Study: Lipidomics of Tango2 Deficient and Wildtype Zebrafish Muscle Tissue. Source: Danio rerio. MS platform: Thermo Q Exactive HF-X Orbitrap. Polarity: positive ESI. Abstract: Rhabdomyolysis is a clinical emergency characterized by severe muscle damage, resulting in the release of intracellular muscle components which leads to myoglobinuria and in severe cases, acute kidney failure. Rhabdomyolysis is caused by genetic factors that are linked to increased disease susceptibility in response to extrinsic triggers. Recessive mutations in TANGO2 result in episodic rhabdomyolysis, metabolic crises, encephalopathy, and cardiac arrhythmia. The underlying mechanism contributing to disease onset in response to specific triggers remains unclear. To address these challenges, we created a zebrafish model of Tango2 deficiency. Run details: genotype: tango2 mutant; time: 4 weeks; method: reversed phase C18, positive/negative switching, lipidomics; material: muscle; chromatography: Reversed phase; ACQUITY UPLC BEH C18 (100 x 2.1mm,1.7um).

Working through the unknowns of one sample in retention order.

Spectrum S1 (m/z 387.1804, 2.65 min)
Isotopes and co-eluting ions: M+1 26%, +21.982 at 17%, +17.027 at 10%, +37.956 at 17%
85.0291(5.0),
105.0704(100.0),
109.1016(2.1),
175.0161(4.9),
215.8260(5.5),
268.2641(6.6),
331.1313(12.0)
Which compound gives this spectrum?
Tentatively Cc1ccc(C2OC3COC(c4ccc(C)cc4)OC3C(C(O)CO)O2)cc1 (C22H26O6, [M+H]+). A better scan would help confirm this.
Annotated peaks: 85.0291 = C4H5O2+; 105.0704 = C8H9+
Chance of each structure for C22H26O6 [M+H]+: Cc1ccc(C2OC3COC(c4ccc(C)cc4)OC3C(C(O)CO)O2)cc1 60%; Cc1ccccc1C1OC2COC(c3ccccc3C)OC2C(C(O)CO)O1 3%; other 37%

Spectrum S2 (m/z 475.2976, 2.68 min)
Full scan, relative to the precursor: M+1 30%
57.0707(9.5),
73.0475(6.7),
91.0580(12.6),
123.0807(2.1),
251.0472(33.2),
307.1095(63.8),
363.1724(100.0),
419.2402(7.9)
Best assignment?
Tentatively bis(2,4-ditert-butylphenyl) hydrogen phosphate, CC(C)(C)c1ccc(OP(=O)(O)Oc2ccc(C(C)(C)C)cc2C(C)(C)C)c(C(C)(C)C)c1 (C28H43O4P, [M+H]+). Class: Organic phosphoric acids and derivatives.
Annotated peaks: 57.0707 = C4H9+; 251.0472 = C12H12O4P+; 307.1095 = C16H20O4P+ (C12H24 lost); 363.1724 = C20H28O4P+ (C8H16 lost)
Chance of each structure for C28H43O4P [M+H]+: bis(2,4-ditert-butylphenyl) hydrogen phosphate, CC(C)(C)c1ccc(OP(=O)(O)Oc2ccc(C(C)(C)C)cc2C(C)(C)C)c(C(C)(C)C)c1 58%; other 42%

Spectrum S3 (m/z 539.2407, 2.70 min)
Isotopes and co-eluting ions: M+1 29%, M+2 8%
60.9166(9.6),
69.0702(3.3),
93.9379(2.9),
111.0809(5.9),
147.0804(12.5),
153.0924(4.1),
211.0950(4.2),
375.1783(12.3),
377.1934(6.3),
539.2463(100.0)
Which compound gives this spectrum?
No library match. Formula: undetermined. Low-mass fragments fit 153.0924 C9H13O2+, 111.0809 C7H11O+, 69.0702 C5H9+.

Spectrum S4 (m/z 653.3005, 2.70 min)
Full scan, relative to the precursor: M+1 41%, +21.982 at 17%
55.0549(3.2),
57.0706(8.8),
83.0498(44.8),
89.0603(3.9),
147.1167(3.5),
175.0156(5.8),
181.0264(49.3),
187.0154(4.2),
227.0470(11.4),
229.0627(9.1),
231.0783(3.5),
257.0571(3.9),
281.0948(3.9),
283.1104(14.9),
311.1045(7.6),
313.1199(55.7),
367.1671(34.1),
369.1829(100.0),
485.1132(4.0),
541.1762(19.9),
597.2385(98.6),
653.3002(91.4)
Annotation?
Best ion formula, uncertain: C33H51O9P2+.
Annotated peaks: 57.0706 = C4H9+; 83.0498 = C5H7O+; 175.0156 = C6H8O4P+; 181.0264 = C5H10O5P+; 187.0154 = C7H8O4P+; 227.0470 = C10H12O4P+; 229.0627 = C10H14O4P+; 283.1104 = C14H20O4P+; 313.1199 = C15H22O5P+; 369.1829 = C19H30O5P+; 541.1762 = C25H35O9P2+ (C8H16 lost); 597.2385 = C29H43O9P2+ (C4H8 lost); 653.3002 = C33H51O9P2+ (precursor)

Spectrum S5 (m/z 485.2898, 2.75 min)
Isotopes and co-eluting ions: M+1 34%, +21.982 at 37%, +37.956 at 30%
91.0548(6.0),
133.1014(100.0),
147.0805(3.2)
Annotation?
Tentatively CCCc1ccc(C2OC(C(O)CO)C3OC(c4ccc(CCC)cc4)OC(CCC)C3O2)cc1 (C29H40O6, [M+H]+). Class: Benzene and substituted derivatives.
Annotated peaks: 91.0548 = C7H7+; 133.1014 = C10H13+
Chance of each structure for C29H40O6 [M+H]+: CCCc1ccc(C2OC(C(O)CO)C3OC(c4ccc(CCC)cc4)OC(CCC)C3O2)cc1 58%; other 42%

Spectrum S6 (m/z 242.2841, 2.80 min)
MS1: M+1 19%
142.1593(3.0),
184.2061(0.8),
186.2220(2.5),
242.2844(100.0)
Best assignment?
Tentatively Tetrabutylammonium, CCCC[N+](CCCC)(CCCC)CCCC (C16H36N, [M]+). Class: Organonitrogen compounds.
Annotated peaks: 142.1593 = C9H20N+ (C7H16 lost); 184.2061 = C12H26N+ (C4H10 lost); 186.2220 = C12H28N+ (C4H8 lost); 242.2844 = C16H36N+ (precursor)
Chance of each structure for C16H36N [M]+: Tetrabutylammonium, CCCC[N+](CCCC)(CCCC)CCCC 54%; other 46%

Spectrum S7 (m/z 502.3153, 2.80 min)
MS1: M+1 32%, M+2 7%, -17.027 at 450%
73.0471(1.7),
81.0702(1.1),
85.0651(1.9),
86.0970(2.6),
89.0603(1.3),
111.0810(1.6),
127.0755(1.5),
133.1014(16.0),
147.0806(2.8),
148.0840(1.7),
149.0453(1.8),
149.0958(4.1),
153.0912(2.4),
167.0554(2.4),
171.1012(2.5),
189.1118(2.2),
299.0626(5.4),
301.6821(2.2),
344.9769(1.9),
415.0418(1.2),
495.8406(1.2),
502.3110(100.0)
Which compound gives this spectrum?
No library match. Formula: undetermined. Low-mass fragments fit 133.1014 C10H13+, 111.0810 C7H11O+, 89.0603 C4H9O2+, 86.0970 C5H12N+, 85.0651 C5H9O+, 81.0702 C6H9+. Commonly read as 86.0970 (leucine or isoleucine immonium), though other structures fit.

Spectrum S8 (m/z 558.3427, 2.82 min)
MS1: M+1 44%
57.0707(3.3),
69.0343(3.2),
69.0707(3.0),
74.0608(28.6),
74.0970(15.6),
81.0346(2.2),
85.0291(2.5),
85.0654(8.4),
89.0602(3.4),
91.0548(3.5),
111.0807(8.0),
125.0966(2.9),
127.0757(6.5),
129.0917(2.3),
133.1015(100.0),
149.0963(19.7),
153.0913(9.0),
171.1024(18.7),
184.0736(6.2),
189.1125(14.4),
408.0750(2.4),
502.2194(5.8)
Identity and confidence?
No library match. Formula candidates: C32H48NO7+ 0.74. If C32H48NO7+: peaks explained: 189.1125 C9H17O4+, 171.1024 C9H15O3+, 153.0913 C9H13O2+, 149.0963 C10H13O+, 133.1015 C10H13+, 127.0757 C7H11O2+, 111.0807 C7H11O+, 85.0654 C5H9O+, 74.0970 C4H12N+, 74.0608 C3H8NO+.

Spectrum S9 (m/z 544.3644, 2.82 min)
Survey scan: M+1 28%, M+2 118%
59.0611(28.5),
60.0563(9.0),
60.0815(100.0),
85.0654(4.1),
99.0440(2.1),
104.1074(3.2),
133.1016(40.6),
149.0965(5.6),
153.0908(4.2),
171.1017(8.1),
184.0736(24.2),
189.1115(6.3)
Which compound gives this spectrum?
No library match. Formula: undetermined. Low-mass fragments fit 133.1016 C10H13+, 60.0815 C3H10N+, 59.0611 C2H7N2+.

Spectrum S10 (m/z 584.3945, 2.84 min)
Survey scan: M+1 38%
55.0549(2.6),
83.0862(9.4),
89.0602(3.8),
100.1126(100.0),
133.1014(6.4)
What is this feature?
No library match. Formula candidates: C35H54NO6+ 0.76. If C35H54NO6+: peaks explained: 133.1014 C10H13+, 100.1126 C6H14N+, 83.0862 C6H11+.

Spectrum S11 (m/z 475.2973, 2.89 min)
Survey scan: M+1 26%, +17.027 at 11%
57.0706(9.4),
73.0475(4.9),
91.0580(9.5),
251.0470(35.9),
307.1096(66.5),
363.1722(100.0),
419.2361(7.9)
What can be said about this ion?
Tentatively bis(2,4-ditert-butylphenyl) hydrogen phosphate, CC(C)(C)c1ccc(OP(=O)(O)Oc2ccc(C(C)(C)C)cc2C(C)(C)C)c(C(C)(C)C)c1 (C28H43O4P, [M+H]+). Class: Organic phosphoric acids and derivatives.
Annotated peaks: 57.0706 = C4H9+; 251.0470 = C12H12O4P+; 307.1096 = C16H20O4P+ (C12H24 lost); 363.1722 = C20H28O4P+ (C8H16 lost); 419.2361 = C24H36O4P+ (C4H8 lost)
Chance of each structure for C28H43O4P [M+H]+: bis(2,4-ditert-butylphenyl) hydrogen phosphate, CC(C)(C)c1ccc(OP(=O)(O)Oc2ccc(C(C)(C)C)cc2C(C)(C)C)c(C(C)(C)C)c1 59%; other 41%

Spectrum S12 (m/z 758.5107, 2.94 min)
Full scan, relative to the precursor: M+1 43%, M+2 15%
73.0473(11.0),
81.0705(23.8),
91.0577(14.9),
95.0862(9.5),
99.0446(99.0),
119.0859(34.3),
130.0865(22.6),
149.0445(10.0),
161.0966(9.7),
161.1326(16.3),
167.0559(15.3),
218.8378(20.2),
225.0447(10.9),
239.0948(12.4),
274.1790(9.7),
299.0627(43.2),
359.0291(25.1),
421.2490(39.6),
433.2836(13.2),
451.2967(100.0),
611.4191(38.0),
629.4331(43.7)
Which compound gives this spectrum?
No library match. Formula: undetermined. Low-mass fragments fit 161.1326 C12H17+, 119.0859 C9H11+, 99.0446 C5H7O2+, 95.0862 C7H11+, 81.0705 C6H9+.

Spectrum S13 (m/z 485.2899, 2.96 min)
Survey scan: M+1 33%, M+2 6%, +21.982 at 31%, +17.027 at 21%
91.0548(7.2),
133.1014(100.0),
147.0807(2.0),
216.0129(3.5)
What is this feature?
Tentatively CCCc1ccc(C2OC(C(O)CO)C3OC(c4ccc(CCC)cc4)OC(CCC)C3O2)cc1 (C29H40O6, [M+H]+). Class: Benzene and substituted derivatives.
Annotated peaks: 91.0548 = C7H7+; 133.1014 = C10H13+
Chance of each structure for C29H40O6 [M+H]+: CCCc1ccc(C2OC(C(O)CO)C3OC(c4ccc(CCC)cc4)OC(CCC)C3O2)cc1 58%; other 42%

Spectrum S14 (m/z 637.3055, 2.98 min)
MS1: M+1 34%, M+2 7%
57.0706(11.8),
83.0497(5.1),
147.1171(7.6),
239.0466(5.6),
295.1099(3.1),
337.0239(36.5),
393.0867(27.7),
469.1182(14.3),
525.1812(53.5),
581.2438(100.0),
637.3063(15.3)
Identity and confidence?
Best ion formula, uncertain: C33H51O8P2+. Class: Organic phosphoric acids and derivatives.
Annotated peaks: 57.0706 = C4H9+; 83.0497 = C5H7O+; 147.1171 = C11H15+; 337.0239 = C11H15O8P2+; 393.0867 = C15H23O8P2+; 469.1182 = C21H27O8P2+ (C12H24 lost); 525.1812 = C25H35O8P2+ (C8H16 lost); 581.2438 = C29H43O8P2+ (C4H8 lost); 637.3063 = C33H51O8P2+ (precursor)

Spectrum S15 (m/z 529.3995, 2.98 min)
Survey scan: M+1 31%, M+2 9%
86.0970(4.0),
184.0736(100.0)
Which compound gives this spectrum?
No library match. Formula candidates: C25H58N2O7P+ 0.28; C32H53N2O4+ 0.15.
